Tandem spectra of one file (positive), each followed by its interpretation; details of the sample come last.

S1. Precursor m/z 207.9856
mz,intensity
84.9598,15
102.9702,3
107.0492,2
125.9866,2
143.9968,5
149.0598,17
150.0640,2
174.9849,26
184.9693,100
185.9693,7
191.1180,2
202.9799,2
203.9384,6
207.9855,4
Likely inorganic or metal-containing ion. Confidence 0.80. Eluted at 130 s.

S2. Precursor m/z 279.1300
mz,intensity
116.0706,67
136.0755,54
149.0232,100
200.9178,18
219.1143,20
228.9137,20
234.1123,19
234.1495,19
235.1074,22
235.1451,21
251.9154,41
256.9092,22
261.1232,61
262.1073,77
Low-mass fragments fit 116.0706 C5H10NO2+. Eluted at 133 s.

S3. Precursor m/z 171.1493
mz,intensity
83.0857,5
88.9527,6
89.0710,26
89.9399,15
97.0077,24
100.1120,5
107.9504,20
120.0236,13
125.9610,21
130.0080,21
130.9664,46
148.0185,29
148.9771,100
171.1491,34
Ion formula probably C9H19N2O+. Some main peaks are unassigned, so the spectrum may be mixed. Eluted at 133 s.

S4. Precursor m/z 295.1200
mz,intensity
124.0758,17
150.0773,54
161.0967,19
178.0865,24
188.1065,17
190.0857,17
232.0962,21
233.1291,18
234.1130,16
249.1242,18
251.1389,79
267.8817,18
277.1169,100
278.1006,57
No annotation. Eluted at 134 s.

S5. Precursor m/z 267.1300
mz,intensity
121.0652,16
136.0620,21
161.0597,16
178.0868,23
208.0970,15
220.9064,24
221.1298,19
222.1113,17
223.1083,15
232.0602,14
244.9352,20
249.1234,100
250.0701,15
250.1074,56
No annotation. Eluted at 134 s.

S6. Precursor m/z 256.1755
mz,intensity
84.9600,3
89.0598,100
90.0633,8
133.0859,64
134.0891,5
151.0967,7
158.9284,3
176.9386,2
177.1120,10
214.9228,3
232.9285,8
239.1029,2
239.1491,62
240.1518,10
Likely pentaethylene glycol, OCCOCCOCCOCCOCCO (C10H22O6, [M+NH4]+). Likely class: Organooxygen compounds. Confidence 0.89. Eluted at 135 s.
Structure candidates for C10H22O6 [M+NH4]+, most likely first: pentaethylene glycol, OCCOCCOCCOCCOCCO 89% | none of these 11%
Annotated peaks: m/z 89.0598 C4H9O2+ from *CCOCCO | m/z 133.0859 C6H13O3+ from *CCOCCOCCO | m/z 151.0967 C6H15O4+ from *OCCOCCOCCO | m/z 177.1120 C8H17O4+ from *CCOCCOCCOCCO | m/z 239.1491 C10H23O6+ loss of NH3

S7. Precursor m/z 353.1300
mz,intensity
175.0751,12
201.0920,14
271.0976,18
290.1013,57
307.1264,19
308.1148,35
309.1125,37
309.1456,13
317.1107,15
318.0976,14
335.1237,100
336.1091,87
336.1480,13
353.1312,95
Ion formula probably C17H19F2N2O4+. Eluted at 138 s.

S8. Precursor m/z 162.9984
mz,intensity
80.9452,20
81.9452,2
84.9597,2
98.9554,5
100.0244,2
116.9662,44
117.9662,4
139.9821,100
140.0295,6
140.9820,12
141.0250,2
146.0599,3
Likely inorganic or metal-containing ion. Confidence 0.80. Eluted at 139 s.

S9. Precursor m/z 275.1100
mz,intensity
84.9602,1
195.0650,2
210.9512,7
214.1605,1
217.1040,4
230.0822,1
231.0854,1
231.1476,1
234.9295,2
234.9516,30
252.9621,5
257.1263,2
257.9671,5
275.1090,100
Likely inorganic or metal-containing ion. Confidence 0.80. Eluted at 140 s.

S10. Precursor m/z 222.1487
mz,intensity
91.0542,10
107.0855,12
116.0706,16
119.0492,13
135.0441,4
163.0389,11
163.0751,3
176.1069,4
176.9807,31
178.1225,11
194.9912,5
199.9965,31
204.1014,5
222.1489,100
Composition C13H20NO2+; not identified further. A better scan would help confirm this. Eluted at 141 s.

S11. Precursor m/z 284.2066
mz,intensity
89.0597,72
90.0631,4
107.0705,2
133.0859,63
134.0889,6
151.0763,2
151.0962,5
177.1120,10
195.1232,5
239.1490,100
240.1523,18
Tentatively 3,6,9,12,15-Pentaoxaheptadecan-1-ol, CCOCCOCCOCCOCCOCCO (C12H26O6, [M+NH4]+). Likely class: Organooxygen compounds. Confidence 0.55. Eluted at 144 s.
Structure candidates for C12H26O6 [M+NH4]+, most likely first: 3,6,9,12,15-Pentaoxaheptadecan-1-ol, CCOCCOCCOCCOCCOCCO 55% | none of these 45%
Annotated peaks: m/z 89.0597 C4H9O2+ | m/z 133.0859 C6H13O3+ | m/z 151.0962 C6H15O4+ | m/z 195.1232 C8H19O5+ loss of C4H11NO | m/z 239.1490 C10H23O6+ loss of C2H7N

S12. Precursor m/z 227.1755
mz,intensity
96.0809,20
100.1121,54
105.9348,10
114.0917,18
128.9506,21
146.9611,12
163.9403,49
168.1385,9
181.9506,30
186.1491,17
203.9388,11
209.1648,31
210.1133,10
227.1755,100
Ion formula probably C12H23N2O2+. Eluted at 144 s.

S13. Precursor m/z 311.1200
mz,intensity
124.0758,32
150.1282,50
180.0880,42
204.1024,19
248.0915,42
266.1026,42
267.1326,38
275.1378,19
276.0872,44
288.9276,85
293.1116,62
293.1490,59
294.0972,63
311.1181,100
No annotation. Eluted at 146 s.

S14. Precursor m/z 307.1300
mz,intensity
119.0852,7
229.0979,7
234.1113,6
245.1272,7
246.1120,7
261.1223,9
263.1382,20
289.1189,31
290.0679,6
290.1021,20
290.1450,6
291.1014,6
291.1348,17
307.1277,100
Ion formula probably C15H19N2O5+. A better scan would help confirm this. Confidence 0.65. Eluted at 146 s.
Annotated peaks: m/z 119.0852 C9H11+ | m/z 229.0979 C13H13N2O2+ loss of C2H6O3 | m/z 234.1113 C13H16NO3+ loss of C2H3NO2 | m/z 245.1272 C14H17N2O2+ loss of CH2O3 | m/z 246.1120 C14H16NO3+ loss of CH3NO2 | m/z 261.1223 C14H17N2O3+ loss of CH2O2 | m/z 263.1382 C14H19N2O3+ loss of CO2 | m/z 289.1189 C15H17N2O4+ loss of H2O | m/z 290.1021 C15H16NO5+ loss of NH3 | m/z 307.1277 C15H19N2O5+ (precursor)

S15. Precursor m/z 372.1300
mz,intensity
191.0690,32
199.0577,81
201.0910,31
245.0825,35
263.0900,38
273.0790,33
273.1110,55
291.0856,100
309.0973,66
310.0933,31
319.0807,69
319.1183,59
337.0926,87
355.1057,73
Ion formula probably C16H22NO9+. A better scan would help confirm this. Confidence 0.80. Eluted at 146 s.
Annotated peaks: m/z 201.0910 C13H13O2+ | m/z 263.0900 C14H15O5+ | m/z 291.0856 C15H15O6+ loss of CH7NO3 | m/z 309.0973 C15H17O7+ loss of CH5NO2 | m/z 310.0933 C14H16NO7+ loss of C2H6O2 | m/z 319.0807 C16H15O7+ loss of 2 H2O + NH3 | m/z 337.0926 C16H17O8+ loss of H2O + NH3

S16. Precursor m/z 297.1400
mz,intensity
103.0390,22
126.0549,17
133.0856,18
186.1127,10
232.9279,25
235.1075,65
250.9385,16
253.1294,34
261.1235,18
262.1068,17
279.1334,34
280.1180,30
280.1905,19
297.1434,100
Not annotated. Eluted at 147 s.

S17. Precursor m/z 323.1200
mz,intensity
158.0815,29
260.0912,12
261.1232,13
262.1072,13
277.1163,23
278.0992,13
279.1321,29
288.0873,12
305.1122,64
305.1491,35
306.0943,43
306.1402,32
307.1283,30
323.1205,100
Ion formula probably C13H20N2NaO6+. This ion alone may not settle the call. Confidence 0.73. Eluted at 149 s.
Annotated peaks: m/z 158.0815 C7H12NO3+ | m/z 277.1163 C12H18N2NaO4+ loss of CH2O2 | m/z 278.0992 C12H17NNaO5+ loss of CH3NO | m/z 279.1321 C12H20N2NaO4+ loss of CO2 | m/z 305.1122 C13H18N2NaO5+ loss of H2O | m/z 306.0943 C13H17NNaO6+ loss of NH3 | m/z 323.1205 C13H20N2NaO6+ (precursor)

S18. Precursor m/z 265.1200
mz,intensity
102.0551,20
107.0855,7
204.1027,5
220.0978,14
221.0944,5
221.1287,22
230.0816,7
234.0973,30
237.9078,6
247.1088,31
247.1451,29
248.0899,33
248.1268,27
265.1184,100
Precursor loses H2O to 247.1088. Low-mass fragments fit 107.0855 C8H11+, 102.0551 C4H8NO2+. Eluted at 151 s.

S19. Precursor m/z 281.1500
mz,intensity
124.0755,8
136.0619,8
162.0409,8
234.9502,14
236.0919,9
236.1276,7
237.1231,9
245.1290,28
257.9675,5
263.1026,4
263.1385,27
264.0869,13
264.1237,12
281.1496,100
Ion formula probably C14H21N2O4+. A better scan would help confirm this. Confidence 0.60. Eluted at 152 s.
Annotated peaks: m/z 124.0755 C7H10NO+ | m/z 236.0919 C12H14NO4+ loss of C2H7N | m/z 236.1276 C13H18NO3+ loss of CH3NO | m/z 237.1231 C12H17N2O3+ loss of C2H4O | m/z 245.1290 C14H17N2O2+ loss of 2 H2O | m/z 263.1385 C14H19N2O3+ loss of H2O | m/z 264.1237 C14H18NO4+ loss of NH3 | m/z 281.1496 C14H21N2O4+ (precursor)

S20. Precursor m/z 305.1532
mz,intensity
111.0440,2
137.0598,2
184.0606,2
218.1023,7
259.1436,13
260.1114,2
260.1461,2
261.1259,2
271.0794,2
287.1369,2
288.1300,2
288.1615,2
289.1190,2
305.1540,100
Unassigned. Eluted at 154 s.

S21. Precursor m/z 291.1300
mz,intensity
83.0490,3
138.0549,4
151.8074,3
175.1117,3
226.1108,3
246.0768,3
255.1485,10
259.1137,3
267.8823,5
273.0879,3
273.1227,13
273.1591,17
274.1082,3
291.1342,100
No confident match or formula. Eluted at 155 s.

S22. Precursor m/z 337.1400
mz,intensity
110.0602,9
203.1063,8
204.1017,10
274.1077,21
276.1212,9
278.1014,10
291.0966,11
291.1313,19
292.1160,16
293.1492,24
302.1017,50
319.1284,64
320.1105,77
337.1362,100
No annotation. Eluted at 156 s.

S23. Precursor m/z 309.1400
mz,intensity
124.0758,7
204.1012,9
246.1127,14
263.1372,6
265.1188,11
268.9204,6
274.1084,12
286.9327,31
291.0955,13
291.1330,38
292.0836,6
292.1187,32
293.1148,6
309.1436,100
Likely calcium adduct ion: CaC12H29O4S+. Confidence 0.63. Eluted at 158 s.

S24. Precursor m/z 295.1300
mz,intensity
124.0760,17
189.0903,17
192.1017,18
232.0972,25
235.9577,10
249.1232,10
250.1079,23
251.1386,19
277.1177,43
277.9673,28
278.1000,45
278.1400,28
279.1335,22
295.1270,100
Likely calcium adduct ion: CaC11H24N2O3Na+. Confidence 0.60. Eluted at 158 s.

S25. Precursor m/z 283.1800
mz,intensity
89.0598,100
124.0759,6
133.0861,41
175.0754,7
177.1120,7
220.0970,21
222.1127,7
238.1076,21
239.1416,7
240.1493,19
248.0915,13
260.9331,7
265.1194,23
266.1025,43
Low-mass fragments fit 89.0598 C4H9O2+. Often a marker: 89.0598 (polyethylene glycol unit); isomers are possible. Eluted at 159 s.

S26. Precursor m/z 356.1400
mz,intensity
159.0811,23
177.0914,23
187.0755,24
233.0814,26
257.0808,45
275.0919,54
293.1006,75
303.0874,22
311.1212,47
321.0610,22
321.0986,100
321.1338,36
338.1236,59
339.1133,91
Precursor loses NH3 to 339.1133. Eluted at 160 s.

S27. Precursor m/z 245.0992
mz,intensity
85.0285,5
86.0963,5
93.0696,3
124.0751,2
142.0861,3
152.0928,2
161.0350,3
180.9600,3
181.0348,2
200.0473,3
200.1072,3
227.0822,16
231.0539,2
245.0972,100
Low-mass fragments fit 93.0696 C7H9+, 86.0963 C5H12N+. Often a marker: 86.0963 (leucine or isoleucine immonium); isomers are possible. Eluted at 162 s.

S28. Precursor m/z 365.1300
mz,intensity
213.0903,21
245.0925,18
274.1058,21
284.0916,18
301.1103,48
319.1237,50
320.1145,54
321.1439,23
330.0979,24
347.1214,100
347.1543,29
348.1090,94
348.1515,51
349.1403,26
Precursor loses H2O to 347.1214, CH2O2 to 319.1237. Eluted at 163 s.

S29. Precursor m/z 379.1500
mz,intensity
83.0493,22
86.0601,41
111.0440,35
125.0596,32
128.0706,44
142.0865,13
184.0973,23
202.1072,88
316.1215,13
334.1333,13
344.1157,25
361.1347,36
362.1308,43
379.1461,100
Low-mass fragments fit 86.0601 C4H8NO+. Eluted at 164 s.

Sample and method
Source given for the study: environmental samples
Instrument: Q Exactive
Study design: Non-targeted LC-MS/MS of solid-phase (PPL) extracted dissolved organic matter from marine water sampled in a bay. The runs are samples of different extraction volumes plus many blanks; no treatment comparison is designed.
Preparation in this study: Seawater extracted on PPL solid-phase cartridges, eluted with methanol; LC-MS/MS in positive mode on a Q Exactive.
Material: seawater dissolved organic matter
Method: positive mode
Extract: PPL solid-phase extraction
Dataset: Marine DOM Hawaii K-Bay Survey
